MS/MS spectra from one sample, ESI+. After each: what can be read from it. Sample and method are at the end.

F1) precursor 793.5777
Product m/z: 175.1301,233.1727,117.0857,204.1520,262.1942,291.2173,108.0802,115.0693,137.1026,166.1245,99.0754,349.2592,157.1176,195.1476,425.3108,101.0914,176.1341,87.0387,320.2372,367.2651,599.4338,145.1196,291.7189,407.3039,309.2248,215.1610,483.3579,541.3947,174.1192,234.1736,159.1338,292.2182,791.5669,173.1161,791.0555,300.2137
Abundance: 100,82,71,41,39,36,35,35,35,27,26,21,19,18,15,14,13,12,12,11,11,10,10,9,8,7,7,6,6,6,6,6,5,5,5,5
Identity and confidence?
Tentative composition C44H83NaO8P+. Another ion of the same compound would help confirm this. Much of the strong signal is not assigned to this ion. Retention 367 s.

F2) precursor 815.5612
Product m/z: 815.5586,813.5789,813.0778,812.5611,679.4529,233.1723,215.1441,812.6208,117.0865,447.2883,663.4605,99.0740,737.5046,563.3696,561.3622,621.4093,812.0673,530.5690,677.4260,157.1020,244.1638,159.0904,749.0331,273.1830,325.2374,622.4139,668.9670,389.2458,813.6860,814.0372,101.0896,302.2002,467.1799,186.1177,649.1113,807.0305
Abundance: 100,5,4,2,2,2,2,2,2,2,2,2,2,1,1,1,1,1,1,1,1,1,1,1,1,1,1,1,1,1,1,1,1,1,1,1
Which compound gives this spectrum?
Tentative composition C48H80O8P+. Another ion of the same compound would help confirm this. Retention 367 s.

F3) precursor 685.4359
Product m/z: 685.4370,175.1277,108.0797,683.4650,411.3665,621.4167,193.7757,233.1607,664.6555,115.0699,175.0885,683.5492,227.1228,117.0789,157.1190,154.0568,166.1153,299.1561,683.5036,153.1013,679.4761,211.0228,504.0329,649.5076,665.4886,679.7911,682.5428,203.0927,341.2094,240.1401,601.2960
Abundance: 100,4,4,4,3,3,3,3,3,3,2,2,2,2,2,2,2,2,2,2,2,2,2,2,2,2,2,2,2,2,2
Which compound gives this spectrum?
Composition C42H63NaO4P+; not identified further. Another ion of the same compound would help confirm this. Retention 367 s.

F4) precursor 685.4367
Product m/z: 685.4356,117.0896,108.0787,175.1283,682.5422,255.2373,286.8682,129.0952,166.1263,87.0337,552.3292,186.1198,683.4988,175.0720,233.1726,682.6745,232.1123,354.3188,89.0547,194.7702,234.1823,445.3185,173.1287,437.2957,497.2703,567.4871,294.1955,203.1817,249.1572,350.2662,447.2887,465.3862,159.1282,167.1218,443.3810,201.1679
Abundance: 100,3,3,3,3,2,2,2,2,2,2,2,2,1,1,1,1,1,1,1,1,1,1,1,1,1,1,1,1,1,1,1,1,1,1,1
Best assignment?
Composition C42H63NaO4P+; not identified further. Another ion of the same compound would help confirm this. Retention 368 s.

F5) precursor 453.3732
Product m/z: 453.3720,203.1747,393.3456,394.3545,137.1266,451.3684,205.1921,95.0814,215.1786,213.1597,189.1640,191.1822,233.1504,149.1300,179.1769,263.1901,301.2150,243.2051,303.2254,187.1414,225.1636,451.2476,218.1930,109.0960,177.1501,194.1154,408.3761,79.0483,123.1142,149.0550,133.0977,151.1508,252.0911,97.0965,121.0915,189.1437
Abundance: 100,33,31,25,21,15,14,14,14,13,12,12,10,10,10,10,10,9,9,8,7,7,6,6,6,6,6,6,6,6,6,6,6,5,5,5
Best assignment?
Tentative composition C31H49O2+. Retention 369 s.

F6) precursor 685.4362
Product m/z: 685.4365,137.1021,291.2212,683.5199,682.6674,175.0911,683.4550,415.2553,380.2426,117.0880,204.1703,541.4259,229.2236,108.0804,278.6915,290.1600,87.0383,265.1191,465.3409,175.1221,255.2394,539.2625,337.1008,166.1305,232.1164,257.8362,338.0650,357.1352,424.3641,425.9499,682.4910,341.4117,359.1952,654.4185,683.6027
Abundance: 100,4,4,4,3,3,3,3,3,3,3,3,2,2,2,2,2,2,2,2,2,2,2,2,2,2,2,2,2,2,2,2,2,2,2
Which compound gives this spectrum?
Composition C42H63NaO4P+; not identified further. Another ion of the same compound would help confirm this. Retention 370 s.

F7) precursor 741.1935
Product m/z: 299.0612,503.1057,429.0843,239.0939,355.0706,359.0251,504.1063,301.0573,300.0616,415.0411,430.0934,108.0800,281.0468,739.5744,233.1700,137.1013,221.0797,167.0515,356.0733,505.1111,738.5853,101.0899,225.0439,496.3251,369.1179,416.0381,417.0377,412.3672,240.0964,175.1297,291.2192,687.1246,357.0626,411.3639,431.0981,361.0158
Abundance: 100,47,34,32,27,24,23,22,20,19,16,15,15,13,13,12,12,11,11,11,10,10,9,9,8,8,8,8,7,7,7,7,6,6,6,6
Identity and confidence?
Reads as siloxane background ion. Retention 372 s.

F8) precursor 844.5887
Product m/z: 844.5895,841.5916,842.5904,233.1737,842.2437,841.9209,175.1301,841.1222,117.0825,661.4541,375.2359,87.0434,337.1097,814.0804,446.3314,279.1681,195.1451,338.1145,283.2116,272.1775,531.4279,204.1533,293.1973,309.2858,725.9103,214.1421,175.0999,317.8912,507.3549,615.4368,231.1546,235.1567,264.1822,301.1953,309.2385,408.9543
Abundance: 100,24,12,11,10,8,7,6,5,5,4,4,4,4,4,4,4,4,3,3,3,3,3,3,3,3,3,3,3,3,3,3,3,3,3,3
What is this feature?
Low-mass fragments fit 87.0434 C4H7O2+. Retention 374 s.

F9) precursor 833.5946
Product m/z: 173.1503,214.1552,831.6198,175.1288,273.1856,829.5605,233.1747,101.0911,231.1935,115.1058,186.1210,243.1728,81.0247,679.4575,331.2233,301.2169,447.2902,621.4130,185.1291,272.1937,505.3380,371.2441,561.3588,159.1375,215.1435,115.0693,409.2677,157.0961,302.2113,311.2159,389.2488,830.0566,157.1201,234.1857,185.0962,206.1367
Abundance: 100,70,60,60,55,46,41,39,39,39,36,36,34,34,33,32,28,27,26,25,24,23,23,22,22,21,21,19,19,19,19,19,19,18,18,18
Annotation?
Tentative composition C48H83NO8P+. The selected precursor is its M+1 isotope peak. Retention 375 s.

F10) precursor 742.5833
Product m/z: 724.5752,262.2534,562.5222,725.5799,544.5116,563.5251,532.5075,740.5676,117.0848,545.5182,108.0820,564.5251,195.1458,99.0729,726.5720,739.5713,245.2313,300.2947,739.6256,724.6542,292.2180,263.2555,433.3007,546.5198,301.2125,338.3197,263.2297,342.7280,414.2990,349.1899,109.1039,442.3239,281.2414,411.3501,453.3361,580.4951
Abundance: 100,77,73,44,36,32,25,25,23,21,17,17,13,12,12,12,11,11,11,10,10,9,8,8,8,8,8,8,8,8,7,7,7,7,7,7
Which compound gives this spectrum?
C42H80NO9+; most likely C42H79NO9 as [M+H]+. No structure assigned. Class: Sphingolipids. Retention 375 s.
Peaks: 108.0820 C7H10N+; 262.2534 C18H32N+; 301.2125 C20H29O2+; 453.3361 C23H49O8+; 532.5075 C35H66NO2+; 544.5116 C36H66NO2+; 562.5222 C36H68NO3+; 580.4951 C35H66NO5+; 724.5752 C42H78NO8+ (loss of H2O)

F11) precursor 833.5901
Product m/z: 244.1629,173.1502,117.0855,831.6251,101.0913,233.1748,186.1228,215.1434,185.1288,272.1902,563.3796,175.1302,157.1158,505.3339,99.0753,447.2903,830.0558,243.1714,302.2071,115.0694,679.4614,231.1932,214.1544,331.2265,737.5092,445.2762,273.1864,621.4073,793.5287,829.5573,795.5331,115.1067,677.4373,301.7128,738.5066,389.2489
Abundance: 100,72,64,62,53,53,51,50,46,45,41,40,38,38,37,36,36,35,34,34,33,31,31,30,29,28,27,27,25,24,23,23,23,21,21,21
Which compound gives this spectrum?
Tentative composition C48H83NO8P+. The selected precursor is its M+1 isotope peak. Retention 376 s.

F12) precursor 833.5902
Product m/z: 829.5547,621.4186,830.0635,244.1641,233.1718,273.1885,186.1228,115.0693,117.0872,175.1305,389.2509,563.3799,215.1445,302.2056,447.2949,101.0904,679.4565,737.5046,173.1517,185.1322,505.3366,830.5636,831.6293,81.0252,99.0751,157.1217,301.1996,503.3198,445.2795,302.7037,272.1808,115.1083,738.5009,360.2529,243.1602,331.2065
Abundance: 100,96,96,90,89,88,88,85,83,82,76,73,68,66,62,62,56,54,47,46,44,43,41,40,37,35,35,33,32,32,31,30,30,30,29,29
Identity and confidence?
Tentative composition C48H83NO8P+. The selected precursor is its M+1 isotope peak. Retention 377 s.

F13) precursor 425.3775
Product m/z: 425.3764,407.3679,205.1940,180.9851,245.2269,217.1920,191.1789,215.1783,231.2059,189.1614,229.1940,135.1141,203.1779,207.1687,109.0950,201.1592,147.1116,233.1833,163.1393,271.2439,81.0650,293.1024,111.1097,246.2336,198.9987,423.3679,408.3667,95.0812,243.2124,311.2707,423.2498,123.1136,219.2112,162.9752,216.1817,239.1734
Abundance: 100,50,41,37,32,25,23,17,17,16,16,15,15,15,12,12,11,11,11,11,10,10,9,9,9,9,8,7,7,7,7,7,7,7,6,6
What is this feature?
Composition C30H49O+; not identified further. Retention 378 s.

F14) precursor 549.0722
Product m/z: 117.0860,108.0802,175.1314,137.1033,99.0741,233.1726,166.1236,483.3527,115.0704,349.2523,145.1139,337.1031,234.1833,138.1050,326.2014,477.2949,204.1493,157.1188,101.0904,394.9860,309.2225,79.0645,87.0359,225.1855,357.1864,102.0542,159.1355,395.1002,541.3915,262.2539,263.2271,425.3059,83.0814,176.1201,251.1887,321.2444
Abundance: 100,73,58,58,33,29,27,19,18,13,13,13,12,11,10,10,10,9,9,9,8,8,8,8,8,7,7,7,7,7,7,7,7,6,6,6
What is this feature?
Low-mass fragments fit 166.1236 C10H16NO+, 102.0542 C4H8NO2+. Retention 378 s.

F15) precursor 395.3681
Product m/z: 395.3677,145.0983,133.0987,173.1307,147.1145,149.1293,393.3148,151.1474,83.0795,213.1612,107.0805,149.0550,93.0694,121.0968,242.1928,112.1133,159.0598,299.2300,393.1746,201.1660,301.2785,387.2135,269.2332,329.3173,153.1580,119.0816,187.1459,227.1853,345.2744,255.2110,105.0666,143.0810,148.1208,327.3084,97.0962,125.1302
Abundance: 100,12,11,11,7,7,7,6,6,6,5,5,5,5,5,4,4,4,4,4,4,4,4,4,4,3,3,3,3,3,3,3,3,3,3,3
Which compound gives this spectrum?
Low-mass fragments fit 125.1302 C9H17+. Retention 378 s.

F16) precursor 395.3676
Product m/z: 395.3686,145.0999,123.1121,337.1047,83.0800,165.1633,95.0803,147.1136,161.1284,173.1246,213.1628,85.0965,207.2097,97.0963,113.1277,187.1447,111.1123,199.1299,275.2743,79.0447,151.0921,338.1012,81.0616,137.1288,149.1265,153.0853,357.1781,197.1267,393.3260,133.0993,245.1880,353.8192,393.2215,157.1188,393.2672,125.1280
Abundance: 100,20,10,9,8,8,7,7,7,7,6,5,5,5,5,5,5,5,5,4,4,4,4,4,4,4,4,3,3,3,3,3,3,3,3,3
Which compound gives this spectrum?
Tentative composition C29H47+. This scan alone may not settle the call. Retention 379 s.

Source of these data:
Organism: Homo sapiens
Mass spectrometer: maXis
Sample: material: skin; clinical group: healthy
Project: DrugMetabolism
